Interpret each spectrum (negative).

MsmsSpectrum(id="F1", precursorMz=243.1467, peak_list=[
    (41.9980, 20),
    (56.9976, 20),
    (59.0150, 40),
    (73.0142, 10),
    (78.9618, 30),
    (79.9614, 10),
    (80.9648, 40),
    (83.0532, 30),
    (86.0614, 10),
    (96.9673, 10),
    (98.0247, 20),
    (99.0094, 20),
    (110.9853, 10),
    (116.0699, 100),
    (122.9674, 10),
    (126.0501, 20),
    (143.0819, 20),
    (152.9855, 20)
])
Fragments with one fitting formula: 86.0614 C4H8NO-. Formula: undetermined. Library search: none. Retention time: 5.2 min.

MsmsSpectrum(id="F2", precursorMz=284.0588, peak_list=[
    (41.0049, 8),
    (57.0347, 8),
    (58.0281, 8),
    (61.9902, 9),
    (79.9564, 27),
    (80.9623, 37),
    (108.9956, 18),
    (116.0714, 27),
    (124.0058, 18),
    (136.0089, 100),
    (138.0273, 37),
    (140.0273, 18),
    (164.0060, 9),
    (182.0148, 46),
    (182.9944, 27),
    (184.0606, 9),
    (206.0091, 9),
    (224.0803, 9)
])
Fragments with one fitting formula: 116.0714 C5H10NO2-, 57.0347 C3H5O-, 41.0049 C2HO-. Formula: undetermined. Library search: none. Retention time: 5.2 min.

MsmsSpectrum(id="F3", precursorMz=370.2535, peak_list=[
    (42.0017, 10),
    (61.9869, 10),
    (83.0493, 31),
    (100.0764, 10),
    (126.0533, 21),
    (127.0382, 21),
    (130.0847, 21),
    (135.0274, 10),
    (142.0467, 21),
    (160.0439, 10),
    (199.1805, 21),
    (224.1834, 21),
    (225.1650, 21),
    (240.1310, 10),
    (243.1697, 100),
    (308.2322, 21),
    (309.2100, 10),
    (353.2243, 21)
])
Ranked ion formulas (unconfirmed): C19H36N3O2S- (65% of fragment height). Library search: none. Retention time: 5.2 min.

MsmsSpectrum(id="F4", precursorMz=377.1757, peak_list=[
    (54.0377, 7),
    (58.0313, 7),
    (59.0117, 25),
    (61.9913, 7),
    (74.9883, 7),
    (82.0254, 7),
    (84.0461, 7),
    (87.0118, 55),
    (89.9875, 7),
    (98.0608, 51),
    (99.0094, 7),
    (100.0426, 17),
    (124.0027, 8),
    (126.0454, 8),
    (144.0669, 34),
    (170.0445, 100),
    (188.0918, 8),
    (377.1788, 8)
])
Fragments with one fitting formula: 100.0426 C4H6NO2-, 58.0313 C2H4NO-. Formula: undetermined. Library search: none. Retention time: 5.2 min.

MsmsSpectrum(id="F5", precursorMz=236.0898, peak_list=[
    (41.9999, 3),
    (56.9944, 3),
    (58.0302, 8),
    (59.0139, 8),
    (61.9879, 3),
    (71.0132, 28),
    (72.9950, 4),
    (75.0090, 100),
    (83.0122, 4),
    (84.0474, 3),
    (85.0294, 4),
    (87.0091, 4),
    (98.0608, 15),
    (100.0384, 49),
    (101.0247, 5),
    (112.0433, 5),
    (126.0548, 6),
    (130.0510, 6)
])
Fragments with one fitting formula: 75.0090 C2H3O3-, 71.0132 C3H3O2-, 59.0139 C2H3O2-, 58.0302 C2H4NO-. Formula: undetermined. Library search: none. Retention time: 5.2 min.

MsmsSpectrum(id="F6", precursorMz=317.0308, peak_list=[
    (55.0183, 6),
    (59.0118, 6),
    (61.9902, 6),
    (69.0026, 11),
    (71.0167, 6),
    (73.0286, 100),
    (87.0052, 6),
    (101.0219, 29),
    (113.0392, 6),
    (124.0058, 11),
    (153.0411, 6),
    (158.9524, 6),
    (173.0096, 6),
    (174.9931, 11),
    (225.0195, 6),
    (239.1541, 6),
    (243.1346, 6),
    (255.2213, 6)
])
Fragments with one fitting formula: 73.0286 C3H5O2-, 55.0183 C3H3O-. Ranked ion formulas (unconfirmed): C11H8F3N4O2S- (77% of fragment height). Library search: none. Retention time: 5.2 min.

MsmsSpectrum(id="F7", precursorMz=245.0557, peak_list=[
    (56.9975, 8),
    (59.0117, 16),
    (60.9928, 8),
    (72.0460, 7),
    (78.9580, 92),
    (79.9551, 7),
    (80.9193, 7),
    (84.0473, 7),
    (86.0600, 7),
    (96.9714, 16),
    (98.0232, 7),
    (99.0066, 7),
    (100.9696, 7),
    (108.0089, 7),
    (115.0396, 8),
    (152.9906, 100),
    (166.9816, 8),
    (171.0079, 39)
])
Fragments with one fitting formula: 84.0473 C4H6NO-, 72.0460 C3H6NO-, 56.9975 C2HO2-. Formula: undetermined. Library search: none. Retention time: 5.2 min.

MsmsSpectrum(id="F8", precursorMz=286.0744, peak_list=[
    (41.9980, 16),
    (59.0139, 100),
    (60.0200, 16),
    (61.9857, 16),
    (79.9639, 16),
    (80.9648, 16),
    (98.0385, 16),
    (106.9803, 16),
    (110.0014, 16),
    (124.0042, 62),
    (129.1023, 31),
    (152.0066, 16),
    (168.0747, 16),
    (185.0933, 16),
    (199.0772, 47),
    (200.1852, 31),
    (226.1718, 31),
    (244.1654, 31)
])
Fragments with one fitting formula: 59.0139 C2H3O2-. Formula: undetermined. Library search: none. The spectrum may be mixed. Retention time: 5.2 min.

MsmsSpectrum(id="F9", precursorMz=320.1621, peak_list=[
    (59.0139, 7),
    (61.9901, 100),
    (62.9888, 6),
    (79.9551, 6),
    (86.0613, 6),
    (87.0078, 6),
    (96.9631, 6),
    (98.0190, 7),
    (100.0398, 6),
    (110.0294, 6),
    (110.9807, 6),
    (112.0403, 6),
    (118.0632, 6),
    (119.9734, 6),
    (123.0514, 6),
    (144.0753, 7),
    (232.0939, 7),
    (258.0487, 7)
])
Fragments with one fitting formula: 86.0613 C4H8NO-, 59.0139 C2H3O2-. Formula: undetermined. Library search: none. Retention time: 5.3 min.

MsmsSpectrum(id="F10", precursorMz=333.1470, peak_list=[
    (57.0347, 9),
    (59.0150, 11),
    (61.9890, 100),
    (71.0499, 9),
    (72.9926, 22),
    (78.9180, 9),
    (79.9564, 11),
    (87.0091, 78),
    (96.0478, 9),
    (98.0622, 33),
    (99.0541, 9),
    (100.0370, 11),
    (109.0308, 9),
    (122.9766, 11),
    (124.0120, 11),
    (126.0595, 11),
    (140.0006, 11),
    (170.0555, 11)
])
Fragments with one fitting formula: 96.0478 C5H6NO-, 87.0091 C3H3O3-, 72.9926 C2HO3-, 59.0150 C2H3O2-, 57.0347 C3H5O-. Ranked ion formulas (unconfirmed): C14H25N2O5S- (73% of fragment height). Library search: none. Retention time: 5.3 min.

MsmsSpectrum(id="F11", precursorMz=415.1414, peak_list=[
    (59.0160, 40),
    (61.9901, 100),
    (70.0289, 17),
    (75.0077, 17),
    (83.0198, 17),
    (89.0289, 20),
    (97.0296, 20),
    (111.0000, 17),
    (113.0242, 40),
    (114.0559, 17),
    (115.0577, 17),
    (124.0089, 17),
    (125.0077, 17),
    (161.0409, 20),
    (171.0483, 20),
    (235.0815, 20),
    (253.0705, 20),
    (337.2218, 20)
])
Neutral losses: C6H12O6 to 235.0815. Fragments with one fitting formula: 75.0077 C2H3O3-, 70.0289 C3H4NO-. Formula: undetermined. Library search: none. Retention time: 5.3 min.

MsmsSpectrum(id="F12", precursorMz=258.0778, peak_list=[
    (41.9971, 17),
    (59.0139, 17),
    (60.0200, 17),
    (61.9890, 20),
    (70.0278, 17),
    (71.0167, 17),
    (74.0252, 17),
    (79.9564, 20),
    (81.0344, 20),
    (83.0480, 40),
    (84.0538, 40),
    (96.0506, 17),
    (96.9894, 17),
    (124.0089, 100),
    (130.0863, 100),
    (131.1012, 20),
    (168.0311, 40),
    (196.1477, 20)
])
Fragments with one fitting formula: 74.0252 C2H4NO2-, 59.0139 C2H3O2-. Often a marker: 74.0252 (glycinate); isomers are possible. Formula: undetermined. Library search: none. Retention time: 5.3 min.

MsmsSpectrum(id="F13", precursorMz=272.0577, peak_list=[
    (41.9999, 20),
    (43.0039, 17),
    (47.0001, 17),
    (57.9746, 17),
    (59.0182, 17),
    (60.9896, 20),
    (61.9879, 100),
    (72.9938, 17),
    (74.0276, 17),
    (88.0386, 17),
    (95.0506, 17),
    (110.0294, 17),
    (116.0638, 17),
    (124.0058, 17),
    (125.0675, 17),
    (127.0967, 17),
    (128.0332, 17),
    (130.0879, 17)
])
Fragments with one fitting formula: 72.9938 C2HO3-. Formula: undetermined. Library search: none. Retention time: 5.3 min.

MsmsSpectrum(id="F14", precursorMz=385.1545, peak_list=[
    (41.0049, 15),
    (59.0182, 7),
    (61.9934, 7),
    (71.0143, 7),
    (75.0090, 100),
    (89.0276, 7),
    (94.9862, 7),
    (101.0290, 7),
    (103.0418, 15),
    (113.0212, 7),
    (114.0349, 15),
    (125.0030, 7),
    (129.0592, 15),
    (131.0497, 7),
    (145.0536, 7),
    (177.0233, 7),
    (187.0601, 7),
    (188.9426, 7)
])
Fragments with one fitting formula: 75.0090 C2H3O3-, 71.0143 C3H3O2-, 41.0049 C2HO-. Formula: undetermined. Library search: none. Retention time: 5.3 min.

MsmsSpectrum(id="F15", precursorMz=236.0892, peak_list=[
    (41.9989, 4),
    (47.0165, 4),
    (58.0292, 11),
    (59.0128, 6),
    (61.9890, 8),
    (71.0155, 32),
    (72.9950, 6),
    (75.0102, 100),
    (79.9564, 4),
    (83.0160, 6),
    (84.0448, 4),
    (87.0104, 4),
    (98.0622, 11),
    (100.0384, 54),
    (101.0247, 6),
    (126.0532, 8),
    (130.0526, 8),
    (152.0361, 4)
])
Fragments with one fitting formula: 75.0102 C2H3O3-, 72.9950 C2HO3-, 71.0155 C3H3O2-, 59.0128 C2H3O2-, 58.0292 C2H4NO-. Formula: undetermined. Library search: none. Retention time: 5.4 min.

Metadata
Sample origin: Haliotis discus hannai
Instrument: ABI Sciex 5600 TripleTOF
Study design: Juvenile Pacific abalone were acclimated at 10 °C or 30 °C for 62 days, then exposed to acute 31 °C heat stress. Hepatopancreas metabolomes were compared before and after heat exposure to study metabolic adaptation to heat.
Preparation in this study: Hepatopancreas of three pooled abalones ground in liquid nitrogen, extracted with methanol:acetonitrile:water 2:2:1, dried and reconstituted; HILIC UHPLC (BEH Amide) on TripleTOF 6600, positive and negative mode.
Acclimation: 30 °C for 62 days
Method: negative ion mode, HILIC
Treatment: 31 °C acute heat for 3 hours
Material: hepatopancreas
Study: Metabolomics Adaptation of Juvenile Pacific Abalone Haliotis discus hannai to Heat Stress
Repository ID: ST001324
